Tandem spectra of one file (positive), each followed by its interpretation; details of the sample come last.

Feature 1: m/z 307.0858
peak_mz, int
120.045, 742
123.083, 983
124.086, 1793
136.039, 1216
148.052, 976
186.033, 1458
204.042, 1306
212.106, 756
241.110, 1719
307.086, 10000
Tentatively Cc1cc(C)nc(NS(=O)(=O)c2ccc(NC=O)cc2)n1 (C13H14N4O3S, [M+H]+). Estimated probability 0.69. Retention 3.3 min.
Structure candidates for C13H14N4O3S [M+H]+, most likely first: 69% Cc1cc(C)nc(NS(=O)(=O)c2ccc(NC=O)cc2)n1; 31% other
Assigned peaks: 124.086 = C6H10N3+; 136.039 = C7H6NO2+; 148.052 = C9H8O2+•; 186.033 = C6H8N3O2S+; 212.106 = C12H12N4+•; 307.086 = C13H15N4O3S+ precursor

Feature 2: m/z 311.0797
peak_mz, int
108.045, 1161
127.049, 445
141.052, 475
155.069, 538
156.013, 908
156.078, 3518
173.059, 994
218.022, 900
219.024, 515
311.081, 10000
Likely Sulfadimethoxine, COc1cc(NS(=O)(=O)c2ccc(N)cc2)nc(OC)n1 (C12H14N4O4S, [M+H]+). Estimated probability 0.75. Retention 4.2 min.
Structure candidates for C12H14N4O4S [M+H]+, most likely first: 75% Sulfadimethoxine, COc1cc(NS(=O)(=O)c2ccc(N)cc2)nc(OC)n1; 9% sulphamoprine, COc1cc(OC)nc(NS(=O)(=O)c2ccc(N)cc2)n1; 5% Sulfadoxine, COc1ncnc(NS(=O)(=O)c2ccc(N)cc2)c1OC; 11% other
Assigned peaks: 108.045 = C6H6NO+; 127.049 = C5H7N2O2+; 141.052 = C5H7N3O2+•; 155.069 = C6H9N3O2+•; 218.022 = C6H8N3O4S+ (piece *S(=O)(=O)Nc1cc(OC)nc(OC)n1); 311.081 = C12H15N4O4S+ precursor

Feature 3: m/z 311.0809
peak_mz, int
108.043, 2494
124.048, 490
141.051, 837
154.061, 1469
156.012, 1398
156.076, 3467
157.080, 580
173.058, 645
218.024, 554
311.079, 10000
Likely Sulfadimethoxine, COc1cc(NS(=O)(=O)c2ccc(N)cc2)nc(OC)n1 (C12H14N4O4S, [M+H]+). Class: Benzene and substituted derivatives. Estimated probability 0.75. Retention 4.3 min.
Structure candidates for C12H14N4O4S [M+H]+, most likely first: 75% Sulfadimethoxine, COc1cc(NS(=O)(=O)c2ccc(N)cc2)nc(OC)n1; 9% sulphamoprine, COc1cc(OC)nc(NS(=O)(=O)c2ccc(N)cc2)n1; 5% Sulfadoxine, COc1ncnc(NS(=O)(=O)c2ccc(N)cc2)c1OC; 11% other
Assigned peaks: 108.043 = C6H6NO+; 154.061 = C6H8N3O2+ (piece *Nc1cc(OC)nc(OC)n1); 156.012 = C6H6NO2S+ (piece *S(=O)(=O)c1ccc(N)cc1); 156.076 = C6H10N3O2+ (piece *Nc1cc(OC)nc(OC)n1); 173.058 = C9H7N3O+•; 218.024 = C9H6N4OS+•; 311.079 = C12H15N4O4S+ precursor

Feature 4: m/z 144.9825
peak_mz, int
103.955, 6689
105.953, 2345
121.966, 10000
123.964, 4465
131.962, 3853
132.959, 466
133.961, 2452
Likely inorganic or metal-containing ion. Estimated probability 0.80. Retention 5.9 min.

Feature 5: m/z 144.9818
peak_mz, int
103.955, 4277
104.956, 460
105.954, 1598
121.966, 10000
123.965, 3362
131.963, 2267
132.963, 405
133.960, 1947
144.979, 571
Likely inorganic or metal-containing ion. Estimated probability 0.80. Retention 6.4 min.

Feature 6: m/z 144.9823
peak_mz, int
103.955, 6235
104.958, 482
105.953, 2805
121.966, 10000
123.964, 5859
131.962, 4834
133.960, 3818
Likely inorganic or metal-containing ion. Estimated probability 0.80. Retention 8.0 min.

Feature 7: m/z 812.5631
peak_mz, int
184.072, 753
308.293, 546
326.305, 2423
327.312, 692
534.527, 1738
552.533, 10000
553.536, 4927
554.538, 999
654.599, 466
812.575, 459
Likely formula C41H82NO12P ([M+H]+, ion C41H83NO12P+). Estimated probability 0.85. Retention 9.0 min.
Assigned peaks: 308.293 = C20H38NO+; 326.305 = C20H40NO2+; 552.533 = C35H70NO3+; 654.599 = C40H80NO5+

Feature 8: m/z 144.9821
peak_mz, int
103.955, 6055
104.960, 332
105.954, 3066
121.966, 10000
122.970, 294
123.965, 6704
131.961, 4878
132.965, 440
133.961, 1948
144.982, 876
Likely inorganic or metal-containing ion. Estimated probability 0.80. Retention 9.0 min.

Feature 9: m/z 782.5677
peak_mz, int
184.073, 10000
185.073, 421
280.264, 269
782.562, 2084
Likely formula C44H80NO8P ([M+H]+, ion C44H81NO8P+). Estimated probability 0.88. Retention 9.4 min.
Assigned peaks: 184.073 = C5H15NO4P+; 782.562 = C44H81NO8P+ precursor

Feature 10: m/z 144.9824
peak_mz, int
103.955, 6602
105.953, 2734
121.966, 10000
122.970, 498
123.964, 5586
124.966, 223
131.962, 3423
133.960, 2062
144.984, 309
Likely inorganic or metal-containing ion. Estimated probability 0.80. Retention 9.6 min.

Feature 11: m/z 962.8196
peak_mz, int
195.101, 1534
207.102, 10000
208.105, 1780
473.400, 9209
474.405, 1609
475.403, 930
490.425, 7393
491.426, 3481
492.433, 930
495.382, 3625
[2M+NH4]+ of C31H52O3; a weak lead is alpha-TOCHOPHERYL ACETATE, CC(=O)Oc1c(C)c(C)c2c(c1C)CCC(C)(CCCC(C)CCCC(C)CCCC(C)C)O2 or something close to it. This ion alone may not settle the call. Estimated probability 0.63. Retention 10.4 min.
Assigned peaks: 195.101 = C11H15O3+; 207.102 = C12H15O3+; 473.400 = C31H53O3+; 490.425 = C31H56NO3+; 495.382 = C33H51O3+

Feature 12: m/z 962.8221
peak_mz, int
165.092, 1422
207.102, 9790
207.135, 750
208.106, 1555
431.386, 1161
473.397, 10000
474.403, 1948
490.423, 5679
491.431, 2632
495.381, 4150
Best ion formula, uncertain: C62H108NO6+. This ion alone may not settle the call. Estimated probability 0.79. Retention 10.5 min.
Assigned peaks: 207.102 = C12H15O3+; 431.386 = C29H51O2+; 473.397 = C31H53O3+; 491.431 = C28H59O6+; 495.381 = C33H51O3+

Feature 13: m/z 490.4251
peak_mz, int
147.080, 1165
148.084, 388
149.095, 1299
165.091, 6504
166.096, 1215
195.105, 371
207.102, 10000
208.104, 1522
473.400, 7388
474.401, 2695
[M+NH4]+ of C31H52O3; probably alpha-TOCHOPHERYL ACETATE, CC(=O)Oc1c(C)c(C)c2c(c1C)CCC(C)(CCCC(C)CCCC(C)CCCC(C)C)O2 or a near isomer. Estimated probability 0.79. Retention 10.5 min.
Structure candidates for C31H52O3 [M+NH4]+, most likely first: 79% alpha-TOCHOPHERYL ACETATE, CC(=O)Oc1c(C)c(C)c2c(c1C)CCC(C)(CCCC(C)CCCC(C)CCCC(C)C)O2; 21% other
Assigned peaks: 147.080 = C10H11O+; 149.095 = C10H13O+; 165.091 = C10H13O2+; 207.102 = C12H15O3+; 473.400 = C31H53O3+

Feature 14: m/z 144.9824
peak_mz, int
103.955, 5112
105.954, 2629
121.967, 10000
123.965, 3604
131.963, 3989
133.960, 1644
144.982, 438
Likely inorganic or metal-containing ion. Estimated probability 0.80. Retention 10.6 min.

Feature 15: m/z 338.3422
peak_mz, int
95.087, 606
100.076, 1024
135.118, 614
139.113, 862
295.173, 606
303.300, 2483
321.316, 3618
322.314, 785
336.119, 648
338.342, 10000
A weak lead: FA 22:1 amide, C22H43NO, [M+H]+. Retention 11.2 min.

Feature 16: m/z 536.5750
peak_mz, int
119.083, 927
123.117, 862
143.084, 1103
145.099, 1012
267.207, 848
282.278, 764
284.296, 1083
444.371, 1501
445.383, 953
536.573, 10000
Best ion formula, uncertain: C36H74NO+. A better scan would help confirm this. Retention 11.8 min.

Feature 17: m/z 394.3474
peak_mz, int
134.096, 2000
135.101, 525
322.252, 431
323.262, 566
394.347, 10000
Likely DODPA, CC(C)(C)CC(C)(C)c1ccc(Nc2ccc(C(C)(C)CC(C)(C)C)cc2)cc1 (C28H43N, [M+H]+). Estimated probability 0.71. Retention 12.1 min.
Structure candidates for C28H43N [M+H]+, most likely first: 71% DODPA, CC(C)(C)CC(C)(C)c1ccc(Nc2ccc(C(C)(C)CC(C)(C)C)cc2)cc1; 12% CCCCCC(C)(C)c1ccc(Nc2ccc(C(C)(C)CCCCC)cc2)cc1; 4% CCC(C)(C)C(C)(C)c1ccc(Nc2ccc(C(C)(C)C(C)(C)CC)cc2)cc1; 13% other
Assigned peaks: 134.096 = C9H12N+; 322.252 = C23H32N+ (piece *C(C)(C)c1ccc(Nc2ccc(C(C)(C)CC(C)(C)C)cc2)cc1); 323.262 = C23H33N+•; 394.347 = C28H44N+ precursor

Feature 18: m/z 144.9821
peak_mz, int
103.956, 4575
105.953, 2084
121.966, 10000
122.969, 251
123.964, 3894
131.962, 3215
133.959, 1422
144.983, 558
Likely inorganic or metal-containing ion. Estimated probability 0.80. Retention 12.2 min.

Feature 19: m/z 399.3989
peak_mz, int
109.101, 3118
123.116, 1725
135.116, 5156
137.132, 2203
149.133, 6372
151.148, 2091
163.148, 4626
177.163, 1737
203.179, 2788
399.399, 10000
Best ion formula, uncertain: C29H51+. Estimated probability 0.85. Retention 12.2 min.
Assigned peaks: 109.101 = C8H13+; 123.116 = C9H15+; 135.116 = C10H15+; 137.132 = C10H17+; 149.133 = C11H17+; 151.148 = C11H19+; 163.148 = C12H19+; 177.163 = C13H21+; 203.179 = C15H23+; 399.399 = C29H51+ precursor

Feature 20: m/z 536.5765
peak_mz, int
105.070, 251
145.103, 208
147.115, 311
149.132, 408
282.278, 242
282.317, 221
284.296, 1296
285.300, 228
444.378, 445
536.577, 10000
Best ion formula, uncertain: C36H74NO+. Retention 12.3 min.

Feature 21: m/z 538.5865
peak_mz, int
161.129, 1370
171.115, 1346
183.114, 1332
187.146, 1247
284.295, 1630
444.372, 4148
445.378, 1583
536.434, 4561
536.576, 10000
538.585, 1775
No confident formula. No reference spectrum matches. Retention 12.5 min.

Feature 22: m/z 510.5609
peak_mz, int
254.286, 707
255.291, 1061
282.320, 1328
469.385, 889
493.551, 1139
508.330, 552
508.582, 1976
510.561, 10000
Best ion formula, uncertain: C34H72NO+. A better scan would help confirm this. Retention 13.1 min.

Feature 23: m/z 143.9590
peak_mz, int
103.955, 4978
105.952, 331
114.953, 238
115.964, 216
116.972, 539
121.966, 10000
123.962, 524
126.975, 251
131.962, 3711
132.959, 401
Likely inorganic or metal-containing ion. Estimated probability 0.80. Retention 13.7 min.

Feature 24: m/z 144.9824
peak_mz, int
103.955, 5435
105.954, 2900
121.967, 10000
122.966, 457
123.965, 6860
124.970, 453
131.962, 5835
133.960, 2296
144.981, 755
Likely inorganic or metal-containing ion. Estimated probability 0.80. Retention 13.7 min.

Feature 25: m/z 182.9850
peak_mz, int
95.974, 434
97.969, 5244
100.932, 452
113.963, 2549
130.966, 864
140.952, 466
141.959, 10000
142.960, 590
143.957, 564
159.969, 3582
Likely inorganic or metal-containing ion. Estimated probability 0.80. Retention 13.9 min.

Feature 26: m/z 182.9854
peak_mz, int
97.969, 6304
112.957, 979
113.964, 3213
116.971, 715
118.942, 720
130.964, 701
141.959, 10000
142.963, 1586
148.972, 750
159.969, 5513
Likely inorganic or metal-containing ion. Estimated probability 0.80. Retention 13.9 min.

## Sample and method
MS platform: maXis
Study design: Fecal samples from people with cystic fibrosis were profiled by LC-MS for GNPS analysis.
Run type: standard
Study: CF Fecal study
Tags: cystic fibrosis, fecal
